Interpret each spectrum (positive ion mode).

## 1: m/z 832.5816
minor (up to 10%) at m/z 86.096 [C5H12N+] / 185.077 / 627.539 / 650.514 / 651.534 / 773.509 [C43H75NaO8P+ (C3H9N lost)] / 774.514 / 775.528.
moderate (10 to 40%) at m/z 146.982 [C2H5NaO4P+] / 649.516 / 832.582 [C46H84NNaO8P+ precursor].
major (over 40%) at m/z 184.073.
Result: Best ion formula, uncertain: C46H84NNaO8P+. Retention time: 9.5 min.

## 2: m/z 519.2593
minor (up to 10%) at m/z 120.082 / 235.131 [C12H20NaO3+] / 283.118 / 361.147 / 463.274 / 463.305 / 517.434.
major (over 40%) at m/z 519.259 [C24H40N4NaO5S+ precursor].
Result: Best ion formula, uncertain: C24H40N4NaO5S+. This ion alone may not settle the call. Retention time: 9.5 min.

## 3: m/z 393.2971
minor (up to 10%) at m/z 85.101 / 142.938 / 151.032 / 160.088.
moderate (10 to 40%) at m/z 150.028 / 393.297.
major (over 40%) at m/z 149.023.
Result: C22H42NaO4+; most likely C22H42O4 as [M+Na]+. No structure assigned. Retention time: 9.8 min.

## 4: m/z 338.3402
moderate (10 to 40%) at m/z 69.069 [C5H9+] / 97.064 [C6H9O+] / 107.086 [C8H11+] / 109.100 [C8H13+] / 139.112 [C9H15O+] / 303.304 [C22H39+ (H2O + NH3 lost)] / 321.314 [C22H41O+ (NH3 lost)].
major (over 40%) at m/z 83.085 [C6H11+] / 95.084 / 97.100 [C7H13+] / 111.079 [C7H11O+] / 111.116 [C8H15+] / 114.091 [C6H12NO+] / 121.101 [C9H13+] / 125.096 [C8H13O+] / 135.116 [C10H15+] / 149.132 [C11H17+] / 338.340 [C22H44NO+ precursor].
Result: C22H44NO+; most likely C22H43NO as [M+H]+. No structure assigned. Retention time: 10.0 min.

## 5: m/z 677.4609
minor (up to 10%) at m/z 123.042 [C5H8NaO2+] / 155.107 [C9H15O2+] / 195.101 [C11H15O3+] / 211.095 / 227.128 [C12H19O4+] / 239.090 / 421.219 [C21H34NaO7+] / 467.377 / 489.357 / 490.364 / 495.274 / 505.353 [C30H49O6+] / 506.363 [C30H50O6+•] / 551.328 / 607.396 / 675.120 / 675.485.
major (over 40%) at m/z 677.459 [C37H66NaO9+ precursor].
Result: Best ion formula, uncertain: C37H66NaO9+. Retention time: 10.1 min.

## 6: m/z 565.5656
minor (up to 10%) at m/z 300.312 / 312.318 / 328.341 / 335.084 / 370.082 / 505.206 / 526.892 / 529.891 / 563.377.
moderate (10 to 40%) at m/z 281.296 [C18H37N2+] / 283.285 / 299.305 [C18H39N2O+] / 309.325 [C20H41N2+] / 311.315 / 327.336 [C20H43N2O+] / 565.568 [C36H73N2O2+ precursor].
major (over 40%) at m/z 282.279 [C18H36NO+] / 310.311 [C20H40NO+].
Result: [M+H]+ of C36H72N2O2; probably N-[2-(hexadecanoylamino)ethyl]octadecanamide, CCCCCCCCCCCCCCCCCC(=O)NCCNC(=O)CCCCCCCCCCCCCCC or a near isomer. Retention time: 10.3 min.
Ranked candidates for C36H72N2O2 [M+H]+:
- N-[2-(hexadecanoylamino)ethyl]octadecanamide, CCCCCCCCCCCCCCCCCC(=O)NCCNC(=O)CCCCCCCCCCCCCCC, p=0.72
- other, p=0.28

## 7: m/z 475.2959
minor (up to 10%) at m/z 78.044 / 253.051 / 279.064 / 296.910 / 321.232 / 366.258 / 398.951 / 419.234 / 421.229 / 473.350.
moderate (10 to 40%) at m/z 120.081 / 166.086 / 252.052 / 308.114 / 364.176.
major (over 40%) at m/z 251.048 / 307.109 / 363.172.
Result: Tentative formulas, best first: C30H39N2O3+ 0.25. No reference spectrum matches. Retention time: 10.4 min.

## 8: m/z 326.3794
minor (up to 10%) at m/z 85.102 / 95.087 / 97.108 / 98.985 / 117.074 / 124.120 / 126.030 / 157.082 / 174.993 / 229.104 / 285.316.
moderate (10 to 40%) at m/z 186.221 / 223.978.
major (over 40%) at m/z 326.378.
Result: Best ion formula, uncertain: C22H48N+. A better scan would help confirm this. Retention time: 10.5 min.

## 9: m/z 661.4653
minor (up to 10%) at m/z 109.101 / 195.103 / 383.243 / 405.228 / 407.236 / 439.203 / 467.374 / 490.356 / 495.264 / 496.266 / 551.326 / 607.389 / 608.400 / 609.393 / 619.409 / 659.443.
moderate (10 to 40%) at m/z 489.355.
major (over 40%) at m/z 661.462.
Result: Best ion formula, uncertain: C37H66NaO8+. A better scan would help confirm this. Retention time: 10.5 min.

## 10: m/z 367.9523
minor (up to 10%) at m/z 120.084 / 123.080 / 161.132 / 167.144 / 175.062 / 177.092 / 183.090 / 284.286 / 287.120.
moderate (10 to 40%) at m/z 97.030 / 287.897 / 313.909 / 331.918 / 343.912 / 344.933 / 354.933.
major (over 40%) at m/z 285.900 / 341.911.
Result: Likely inorganic or metal-containing ion. Retention time: 10.5 min.

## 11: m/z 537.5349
minor (up to 10%) at m/z 251.047 / 258.151 / 300.310 / 363.174 / 364.176 / 497.278 / 537.535 [C34H69N2O2+ precursor].
moderate (10 to 40%) at m/z 281.297 / 283.283 / 299.307 [C18H39N2O+].
major (over 40%) at m/z 282.279 [C18H36NO+].
Result: [M+H]+ of C34H68N2O2; a weak lead is N-[2-(hexadecanoylamino)ethyl]hexadecanamide, CCCCCCCCCCCCCCCC(=O)NCCNC(=O)CCCCCCCCCCCCCCC or something close to it. A better scan would help confirm this. Retention time: 10.6 min.
Ranked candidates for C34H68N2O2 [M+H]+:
- N-[2-(hexadecanoylamino)ethyl]hexadecanamide, CCCCCCCCCCCCCCCC(=O)NCCNC(=O)CCCCCCCCCCCCCCC, p=0.67
- other, p=0.33

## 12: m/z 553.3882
minor (up to 10%) at m/z 263.197 [C15H28NaO2+] / 315.176 / 363.169 / 551.354.
moderate (10 to 40%) at m/z 314.183 / 551.635.
major (over 40%) at m/z 313.181 / 553.389 [C30H58NaO5S+ precursor].
Result: C30H58NaO5S+; most likely C30H58O5S as [M+Na]+. No structure assigned. Retention time: 10.7 min.
Ranked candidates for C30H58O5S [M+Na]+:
- Didodecyl 3,3'-sulphinylbispropionate, CCCCCCCCCCCCOC(=O)CC[S+]([O-])CCC(=O)OCCCCCCCCCCCC, p=0.37
- other, p=0.63

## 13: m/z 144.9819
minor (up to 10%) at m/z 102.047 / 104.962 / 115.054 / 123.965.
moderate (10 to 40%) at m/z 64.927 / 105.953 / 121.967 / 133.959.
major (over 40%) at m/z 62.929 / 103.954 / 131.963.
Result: Likely inorganic or metal-containing ion. Retention time: 11.0 min.

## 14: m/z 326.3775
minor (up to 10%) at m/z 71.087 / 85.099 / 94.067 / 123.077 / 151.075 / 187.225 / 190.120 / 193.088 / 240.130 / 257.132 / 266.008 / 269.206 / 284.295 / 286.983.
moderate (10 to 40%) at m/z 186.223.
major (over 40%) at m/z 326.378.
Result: Best ion formula, uncertain: C22H48N+. Retention time: 11.0 min.

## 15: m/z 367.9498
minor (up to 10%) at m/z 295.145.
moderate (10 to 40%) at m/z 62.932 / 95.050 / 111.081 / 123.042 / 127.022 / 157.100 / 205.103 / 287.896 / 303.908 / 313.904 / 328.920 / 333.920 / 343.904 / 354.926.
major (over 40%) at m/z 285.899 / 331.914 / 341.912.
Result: Likely inorganic or metal-containing ion. Retention time: 11.2 min.

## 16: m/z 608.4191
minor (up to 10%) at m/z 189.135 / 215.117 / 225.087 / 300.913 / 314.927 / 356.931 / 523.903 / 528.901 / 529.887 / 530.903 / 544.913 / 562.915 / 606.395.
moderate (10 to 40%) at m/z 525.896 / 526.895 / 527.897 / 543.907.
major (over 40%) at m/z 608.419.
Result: Best ion formula, uncertain: C36H60NNaO3P+. This ion alone may not settle the call. Retention time: 11.3 min.

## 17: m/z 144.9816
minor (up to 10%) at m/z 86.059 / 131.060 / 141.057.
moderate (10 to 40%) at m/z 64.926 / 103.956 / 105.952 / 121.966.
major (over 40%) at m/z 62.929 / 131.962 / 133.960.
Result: Likely inorganic or metal-containing ion. Retention time: 11.6 min.

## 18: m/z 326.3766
minor (up to 10%) at m/z 58.063 / 81.032 / 129.049 / 157.088 / 184.207 / 185.211 / 187.225 / 197.111 / 211.097 / 229.107 / 255.121 / 286.985.
moderate (10 to 40%) at m/z 186.221 [C12H28N+].
major (over 40%) at m/z 326.377 [C22H48N+ precursor].
Result: [M]+ of C22H48N; a weak lead is Didecyl-dimethylammonium, CCCCCCCCCC[N+](C)(C)CCCCCCCCCC or something close to it. A better scan would help confirm this. Retention time: 11.7 min.
Ranked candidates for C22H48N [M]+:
- Didecyl-dimethylammonium, CCCCCCCCCC[N+](C)(C)CCCCCCCCCC, p=0.38
- other, p=0.62

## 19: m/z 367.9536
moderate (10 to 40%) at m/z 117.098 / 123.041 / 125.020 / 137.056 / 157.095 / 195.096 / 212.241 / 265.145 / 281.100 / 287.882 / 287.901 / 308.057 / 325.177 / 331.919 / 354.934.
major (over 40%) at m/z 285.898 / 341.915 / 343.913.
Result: Likely inorganic or metal-containing ion. Retention time: 11.9 min.

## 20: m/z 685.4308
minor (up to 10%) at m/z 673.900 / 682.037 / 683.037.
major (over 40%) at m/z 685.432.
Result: Best ion formula, uncertain: C38H62NaO9+. A better scan would help confirm this. Retention time: 12.0 min.

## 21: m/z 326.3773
minor (up to 10%) at m/z 85.101 [C6H13+] / 95.050 / 130.157 / 137.053 / 169.048 / 177.012 / 183.064 / 187.230 / 188.223 / 197.116 / 197.184 / 229.120 / 273.964 / 286.994 / 287.122.
moderate (10 to 40%) at m/z 186.222 [C12H28N+].
major (over 40%) at m/z 326.377 [C22H48N+ precursor].
Result: [M]+ of C22H48N; a weak lead is Didecyl-dimethylammonium, CCCCCCCCCC[N+](C)(C)CCCCCCCCCC or something close to it. Retention time: 12.4 min.
Ranked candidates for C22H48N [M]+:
- Didecyl-dimethylammonium, CCCCCCCCCC[N+](C)(C)CCCCCCCCCC, p=0.34
- other, p=0.66

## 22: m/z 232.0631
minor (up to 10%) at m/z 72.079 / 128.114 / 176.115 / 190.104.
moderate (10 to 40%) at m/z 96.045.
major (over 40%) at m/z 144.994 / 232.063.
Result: Tentative formulas, best first: C9H14NO4S+ 0.39. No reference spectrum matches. Retention time: 12.6 min.

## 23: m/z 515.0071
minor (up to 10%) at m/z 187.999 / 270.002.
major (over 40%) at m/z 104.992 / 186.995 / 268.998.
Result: Reads as salt cluster ion (C12H18O12Na7+). Retention time: 12.7 min.

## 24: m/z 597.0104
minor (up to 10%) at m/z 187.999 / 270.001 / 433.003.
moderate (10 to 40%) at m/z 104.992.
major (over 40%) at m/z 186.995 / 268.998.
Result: Reads as salt cluster ion (C14H21O14Na8+). Retention time: 12.7 min.

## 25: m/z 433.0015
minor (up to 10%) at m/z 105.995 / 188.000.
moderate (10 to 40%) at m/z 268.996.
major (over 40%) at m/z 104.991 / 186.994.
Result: Reads as salt cluster ion (C10H15O10Na6+). Retention time: 12.7 min.

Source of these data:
Instrument: impact
Preparation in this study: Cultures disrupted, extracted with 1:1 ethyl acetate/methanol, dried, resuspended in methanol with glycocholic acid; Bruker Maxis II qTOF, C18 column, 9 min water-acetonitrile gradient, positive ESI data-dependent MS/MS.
Time: 72 h
Run type: medium control
Medium: Winstanley artificial sputum medium
Setting: static 24-well plate, 37 C
Title: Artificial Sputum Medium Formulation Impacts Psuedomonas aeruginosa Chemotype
Tags: artificial sputum medium, ASM, Biofilm
Repository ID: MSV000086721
